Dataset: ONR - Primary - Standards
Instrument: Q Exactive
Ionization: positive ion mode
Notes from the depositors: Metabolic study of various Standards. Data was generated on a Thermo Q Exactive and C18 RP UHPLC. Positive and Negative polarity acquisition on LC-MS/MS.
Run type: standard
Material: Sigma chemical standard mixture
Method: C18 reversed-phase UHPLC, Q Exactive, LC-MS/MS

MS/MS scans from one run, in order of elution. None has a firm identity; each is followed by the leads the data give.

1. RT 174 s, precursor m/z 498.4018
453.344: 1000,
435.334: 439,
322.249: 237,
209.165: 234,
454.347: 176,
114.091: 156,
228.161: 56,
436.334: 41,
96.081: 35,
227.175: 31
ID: Losses from the precursor: C2H7N to 453.344.

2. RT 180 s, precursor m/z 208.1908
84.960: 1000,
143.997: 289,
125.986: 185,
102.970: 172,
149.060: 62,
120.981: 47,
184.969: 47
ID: Ion formula probably C10H26NO3+. The call may need more than this one scan. Some main peaks are unassigned, so the spectrum may be mixed.

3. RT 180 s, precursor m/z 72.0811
72.081: 1000 "precursor",
55.055: 801 "C4H7+",
57.058: 299,
55.935: 255,
56.050: 26
ID: Ion C4H10N+, likely [M+H]+ of C4H9N; structure open.
Possible structures (probability): Pyrrolidine, C1CCNC1 as [M+H]+, p=0.38; 1-amino-2-methylpropan-2-ol, CC(C)(O)CN as [M+H-H2O]+, p=0.05; not listed, p=0.57

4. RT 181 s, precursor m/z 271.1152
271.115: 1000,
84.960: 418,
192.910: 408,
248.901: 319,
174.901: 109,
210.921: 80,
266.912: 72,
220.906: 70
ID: Likely inorganic or metal-containing ion.

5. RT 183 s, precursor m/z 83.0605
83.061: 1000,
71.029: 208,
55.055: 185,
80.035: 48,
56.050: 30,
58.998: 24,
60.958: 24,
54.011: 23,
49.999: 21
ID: Ion C4H7N2+, likely [M+H]+ of C4H6N2; structure open.

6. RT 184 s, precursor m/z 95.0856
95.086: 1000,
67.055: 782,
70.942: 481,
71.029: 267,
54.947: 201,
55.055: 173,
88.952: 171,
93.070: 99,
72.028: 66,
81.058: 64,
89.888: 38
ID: Ion formula C7H11+; adduct and structure open.

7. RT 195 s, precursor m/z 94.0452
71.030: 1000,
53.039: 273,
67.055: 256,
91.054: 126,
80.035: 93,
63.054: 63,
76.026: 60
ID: Not annotated.

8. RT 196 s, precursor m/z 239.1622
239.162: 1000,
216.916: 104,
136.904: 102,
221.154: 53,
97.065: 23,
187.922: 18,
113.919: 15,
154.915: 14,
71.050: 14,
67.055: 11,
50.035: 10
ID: No confident match or formula.

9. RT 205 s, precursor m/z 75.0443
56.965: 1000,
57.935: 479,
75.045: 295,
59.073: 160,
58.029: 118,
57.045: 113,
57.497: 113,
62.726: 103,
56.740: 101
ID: Likely inorganic or metal-containing ion.

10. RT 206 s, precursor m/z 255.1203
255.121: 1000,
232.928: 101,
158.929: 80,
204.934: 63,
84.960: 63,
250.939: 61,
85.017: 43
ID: Likely inorganic or metal-containing ion.

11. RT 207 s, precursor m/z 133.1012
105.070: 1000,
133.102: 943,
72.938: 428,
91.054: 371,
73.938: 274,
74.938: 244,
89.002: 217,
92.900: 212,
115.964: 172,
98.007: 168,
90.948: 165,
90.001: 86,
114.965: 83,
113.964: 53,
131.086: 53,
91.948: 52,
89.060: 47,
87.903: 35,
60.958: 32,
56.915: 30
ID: Ion formula C10H13+; adduct and structure open.

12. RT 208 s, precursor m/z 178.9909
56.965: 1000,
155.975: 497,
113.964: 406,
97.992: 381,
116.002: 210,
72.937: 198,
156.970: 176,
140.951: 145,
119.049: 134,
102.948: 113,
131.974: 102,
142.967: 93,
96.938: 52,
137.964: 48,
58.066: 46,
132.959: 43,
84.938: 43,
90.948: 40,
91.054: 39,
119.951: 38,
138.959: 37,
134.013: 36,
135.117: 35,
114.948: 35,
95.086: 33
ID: Likely inorganic or metal-containing ion.

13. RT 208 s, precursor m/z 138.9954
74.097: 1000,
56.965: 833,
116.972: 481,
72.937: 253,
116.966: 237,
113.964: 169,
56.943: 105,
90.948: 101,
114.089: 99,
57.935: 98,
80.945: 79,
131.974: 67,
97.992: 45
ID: Likely inorganic or metal-containing ion.

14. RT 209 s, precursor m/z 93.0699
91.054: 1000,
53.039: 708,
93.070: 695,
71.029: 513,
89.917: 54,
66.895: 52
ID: Ion formula C7H9+; adduct and structure open.

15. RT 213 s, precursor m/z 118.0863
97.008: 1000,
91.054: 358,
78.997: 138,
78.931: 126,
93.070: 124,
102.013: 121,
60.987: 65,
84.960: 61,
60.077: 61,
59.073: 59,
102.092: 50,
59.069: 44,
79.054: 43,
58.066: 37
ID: Ion formula C5H12NO2+; adduct and structure open. Some main peaks are unassigned, so the spectrum may be mixed.
